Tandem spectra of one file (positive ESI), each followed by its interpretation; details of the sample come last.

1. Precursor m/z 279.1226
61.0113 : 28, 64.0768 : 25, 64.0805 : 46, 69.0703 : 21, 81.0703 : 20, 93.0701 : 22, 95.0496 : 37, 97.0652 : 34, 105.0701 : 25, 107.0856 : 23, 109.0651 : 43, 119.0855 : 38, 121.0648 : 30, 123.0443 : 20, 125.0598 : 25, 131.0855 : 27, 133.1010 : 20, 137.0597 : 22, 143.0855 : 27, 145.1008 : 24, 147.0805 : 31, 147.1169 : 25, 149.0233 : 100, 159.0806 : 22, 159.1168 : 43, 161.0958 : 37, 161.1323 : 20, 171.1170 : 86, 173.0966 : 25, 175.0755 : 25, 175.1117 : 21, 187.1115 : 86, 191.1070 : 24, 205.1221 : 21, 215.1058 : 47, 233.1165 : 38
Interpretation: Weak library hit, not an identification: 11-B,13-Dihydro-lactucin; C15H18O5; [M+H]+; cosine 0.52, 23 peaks. Fragments with one fitting formula: 171.1170 C13H15+, 161.1323 C12H17+, 161.0958 C11H13O+, 159.1168 C12H15+, 147.1169 C11H15+, 143.0855 C11H11+, 131.0855 C10H11+, 125.0598 C7H9O2+, 123.0443 C7H7O2+, 121.0648 C8H9O+, 119.0855 C9H11+, 109.0651 C7H9O+, 107.0856 C8H11+, 105.0701 C8H9+, 97.0652 C6H9O+, 95.0496 C6H7O+, 93.0701 C7H9+, 81.0703 C6H9+, 69.0703 C5H9+. tR 1.2 min.

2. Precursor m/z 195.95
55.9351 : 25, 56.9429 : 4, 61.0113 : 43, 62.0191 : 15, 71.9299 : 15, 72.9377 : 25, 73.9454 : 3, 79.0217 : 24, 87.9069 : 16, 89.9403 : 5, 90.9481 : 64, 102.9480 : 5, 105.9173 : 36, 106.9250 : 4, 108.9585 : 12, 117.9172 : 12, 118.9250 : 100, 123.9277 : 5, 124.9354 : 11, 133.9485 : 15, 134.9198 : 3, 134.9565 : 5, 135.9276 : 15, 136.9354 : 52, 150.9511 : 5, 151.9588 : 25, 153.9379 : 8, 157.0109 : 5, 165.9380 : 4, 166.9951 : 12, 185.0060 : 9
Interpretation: Likely inorganic or metal-containing ion. tR 1.3 min.

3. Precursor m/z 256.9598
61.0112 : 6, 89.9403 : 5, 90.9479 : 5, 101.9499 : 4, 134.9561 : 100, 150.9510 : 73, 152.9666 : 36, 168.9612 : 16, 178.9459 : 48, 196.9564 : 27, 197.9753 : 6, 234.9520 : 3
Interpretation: Likely inorganic or metal-containing ion. tR 1.3 min.

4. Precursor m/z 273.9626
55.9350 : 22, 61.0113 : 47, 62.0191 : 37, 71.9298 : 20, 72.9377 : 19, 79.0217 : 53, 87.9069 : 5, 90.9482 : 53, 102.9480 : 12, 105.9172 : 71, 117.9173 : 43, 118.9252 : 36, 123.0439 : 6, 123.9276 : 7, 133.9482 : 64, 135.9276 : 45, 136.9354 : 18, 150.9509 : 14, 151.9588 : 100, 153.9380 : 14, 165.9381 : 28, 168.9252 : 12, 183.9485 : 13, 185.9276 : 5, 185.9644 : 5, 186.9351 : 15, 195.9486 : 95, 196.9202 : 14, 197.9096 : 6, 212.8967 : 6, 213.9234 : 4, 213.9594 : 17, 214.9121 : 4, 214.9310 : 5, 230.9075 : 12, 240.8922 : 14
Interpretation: Likely inorganic or metal-containing ion. tR 1.3 min.

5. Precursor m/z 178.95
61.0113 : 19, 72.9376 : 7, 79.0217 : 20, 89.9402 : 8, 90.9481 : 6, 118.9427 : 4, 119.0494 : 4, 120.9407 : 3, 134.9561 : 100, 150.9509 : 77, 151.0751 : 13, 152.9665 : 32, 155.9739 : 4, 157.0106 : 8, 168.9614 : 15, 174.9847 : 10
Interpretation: Likely inorganic or metal-containing ion. tR 1.3 min.

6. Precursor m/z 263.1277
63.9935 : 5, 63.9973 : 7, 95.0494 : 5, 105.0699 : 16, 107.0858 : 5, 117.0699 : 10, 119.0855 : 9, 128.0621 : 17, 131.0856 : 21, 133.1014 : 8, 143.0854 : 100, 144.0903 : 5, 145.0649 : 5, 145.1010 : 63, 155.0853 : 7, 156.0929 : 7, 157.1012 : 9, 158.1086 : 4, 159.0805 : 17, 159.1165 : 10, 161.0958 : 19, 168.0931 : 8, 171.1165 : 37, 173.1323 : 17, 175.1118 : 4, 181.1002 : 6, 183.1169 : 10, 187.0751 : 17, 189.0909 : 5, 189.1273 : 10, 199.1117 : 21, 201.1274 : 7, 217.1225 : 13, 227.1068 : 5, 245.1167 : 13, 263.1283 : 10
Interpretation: Fragments with one fitting formula: 173.1323 C13H17+, 161.0958 C11H13O+, 157.1012 C12H13+, 155.0853 C12H11+, 145.1010 C11H13+, 143.0854 C11H11+, 131.0856 C10H11+, 119.0855 C9H11+, 117.0699 C9H9+, 107.0858 C8H11+, 105.0699 C8H9+. tR 1.3 min.

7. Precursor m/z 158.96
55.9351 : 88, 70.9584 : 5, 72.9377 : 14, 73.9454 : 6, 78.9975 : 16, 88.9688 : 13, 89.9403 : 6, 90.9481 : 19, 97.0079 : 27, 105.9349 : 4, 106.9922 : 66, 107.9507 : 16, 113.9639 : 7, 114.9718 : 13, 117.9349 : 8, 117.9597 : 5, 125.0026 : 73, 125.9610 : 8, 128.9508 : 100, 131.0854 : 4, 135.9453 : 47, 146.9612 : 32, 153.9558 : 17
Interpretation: Likely inorganic or metal-containing ion. tR 1.3 min.

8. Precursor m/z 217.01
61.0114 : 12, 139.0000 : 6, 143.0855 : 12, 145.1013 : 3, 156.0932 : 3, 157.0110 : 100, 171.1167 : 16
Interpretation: Unknown. tR 1.3 min.

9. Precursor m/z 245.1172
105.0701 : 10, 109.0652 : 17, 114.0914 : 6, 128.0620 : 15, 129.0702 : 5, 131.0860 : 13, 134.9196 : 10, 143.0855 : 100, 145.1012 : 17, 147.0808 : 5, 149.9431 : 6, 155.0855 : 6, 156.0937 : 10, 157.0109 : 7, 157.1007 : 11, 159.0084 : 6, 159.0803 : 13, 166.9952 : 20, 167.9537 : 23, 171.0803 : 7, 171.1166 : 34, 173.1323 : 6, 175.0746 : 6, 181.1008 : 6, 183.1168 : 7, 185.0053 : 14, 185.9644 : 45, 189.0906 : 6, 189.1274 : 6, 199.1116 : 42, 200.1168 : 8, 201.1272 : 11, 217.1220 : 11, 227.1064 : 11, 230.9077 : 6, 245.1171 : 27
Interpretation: Fragments with one fitting formula: 173.1323 C13H17+, 171.1166 C13H15+, 159.0803 C11H11O+, 155.0855 C12H11+, 145.1012 C11H13+, 143.0855 C11H11+, 131.0860 C10H11+, 129.0702 C10H9+, 114.0914 C6H12NO+, 109.0652 C7H9O+, 105.0701 C8H9+. tR 1.3 min.

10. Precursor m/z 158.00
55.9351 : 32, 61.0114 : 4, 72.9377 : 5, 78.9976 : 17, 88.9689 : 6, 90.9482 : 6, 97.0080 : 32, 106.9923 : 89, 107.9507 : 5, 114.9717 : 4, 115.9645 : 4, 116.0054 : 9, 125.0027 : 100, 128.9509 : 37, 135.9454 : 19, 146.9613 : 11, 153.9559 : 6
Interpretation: Likely inorganic or metal-containing ion. tR 1.3 min.

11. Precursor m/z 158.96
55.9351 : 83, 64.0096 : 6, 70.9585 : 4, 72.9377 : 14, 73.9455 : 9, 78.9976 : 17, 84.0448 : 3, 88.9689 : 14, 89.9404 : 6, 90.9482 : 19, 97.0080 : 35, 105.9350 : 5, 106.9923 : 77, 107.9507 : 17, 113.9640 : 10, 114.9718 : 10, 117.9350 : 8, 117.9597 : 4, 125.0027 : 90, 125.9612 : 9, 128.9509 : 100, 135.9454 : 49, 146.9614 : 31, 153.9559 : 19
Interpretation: Likely inorganic or metal-containing ion. tR 1.3 min.

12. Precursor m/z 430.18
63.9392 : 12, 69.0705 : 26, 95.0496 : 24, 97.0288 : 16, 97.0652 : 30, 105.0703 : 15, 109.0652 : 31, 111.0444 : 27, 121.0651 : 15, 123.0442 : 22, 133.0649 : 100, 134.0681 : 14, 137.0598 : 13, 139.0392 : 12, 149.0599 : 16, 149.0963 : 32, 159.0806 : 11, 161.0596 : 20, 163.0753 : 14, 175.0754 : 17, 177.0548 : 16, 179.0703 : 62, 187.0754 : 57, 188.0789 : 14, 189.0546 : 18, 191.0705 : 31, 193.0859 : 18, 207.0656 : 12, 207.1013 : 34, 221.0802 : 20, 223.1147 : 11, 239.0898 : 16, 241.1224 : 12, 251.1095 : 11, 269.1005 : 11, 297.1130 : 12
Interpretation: Ion formula probably C20H29O10+. What was isolated is the M+1 isotope of that ion. tR 1.3 min.

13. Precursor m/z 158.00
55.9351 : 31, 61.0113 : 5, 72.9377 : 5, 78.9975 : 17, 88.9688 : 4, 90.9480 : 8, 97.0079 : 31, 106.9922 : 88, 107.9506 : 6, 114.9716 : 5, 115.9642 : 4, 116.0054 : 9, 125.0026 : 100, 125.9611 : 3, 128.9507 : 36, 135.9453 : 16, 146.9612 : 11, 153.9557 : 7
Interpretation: Likely inorganic or metal-containing ion. tR 1.4 min.

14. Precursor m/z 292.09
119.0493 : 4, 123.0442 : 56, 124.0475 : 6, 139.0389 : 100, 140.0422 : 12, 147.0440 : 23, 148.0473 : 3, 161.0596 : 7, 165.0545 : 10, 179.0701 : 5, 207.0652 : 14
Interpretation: Likely epicatechin, Oc1cc(O)c2c(c1)OC(c1ccc(O)c(O)c1)C(O)C2 (C15H14O6, [M+H]+). Likely class: Flavonoids. What was isolated is the M+1 isotope of that ion. tR 1.4 min.

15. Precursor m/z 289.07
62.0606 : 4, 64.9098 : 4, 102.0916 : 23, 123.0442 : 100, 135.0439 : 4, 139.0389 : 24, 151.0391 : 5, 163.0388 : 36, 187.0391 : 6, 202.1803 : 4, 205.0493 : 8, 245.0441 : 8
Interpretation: Fragments with one fitting formula: 139.0389 C7H7O3+, 123.0442 C7H7O2+, 102.0916 C5H12NO+. tR 1.4 min.

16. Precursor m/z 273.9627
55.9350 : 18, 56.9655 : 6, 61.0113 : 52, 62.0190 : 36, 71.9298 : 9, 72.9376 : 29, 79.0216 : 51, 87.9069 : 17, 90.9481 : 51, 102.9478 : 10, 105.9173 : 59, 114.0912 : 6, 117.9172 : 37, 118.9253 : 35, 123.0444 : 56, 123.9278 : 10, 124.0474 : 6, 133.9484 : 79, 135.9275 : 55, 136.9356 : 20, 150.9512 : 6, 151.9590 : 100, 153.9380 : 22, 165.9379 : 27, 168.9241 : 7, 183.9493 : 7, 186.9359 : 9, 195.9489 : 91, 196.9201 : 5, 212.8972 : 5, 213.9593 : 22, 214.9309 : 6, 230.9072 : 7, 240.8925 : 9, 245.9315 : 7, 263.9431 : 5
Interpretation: Likely inorganic or metal-containing ion. tR 1.4 min.

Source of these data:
Organism: Euphorbiaceae
MS platform: Q-Exactive Plus
Preparation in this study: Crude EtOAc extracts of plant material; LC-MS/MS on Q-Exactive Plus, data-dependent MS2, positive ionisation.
Sample metadata: material: plant crude extract; setting: New Caledonia; extract: ethyl acetate; method: Q-Exactive Plus, ddMS2, positive mode
Title: New Caledonian Euphorbiaceae part2
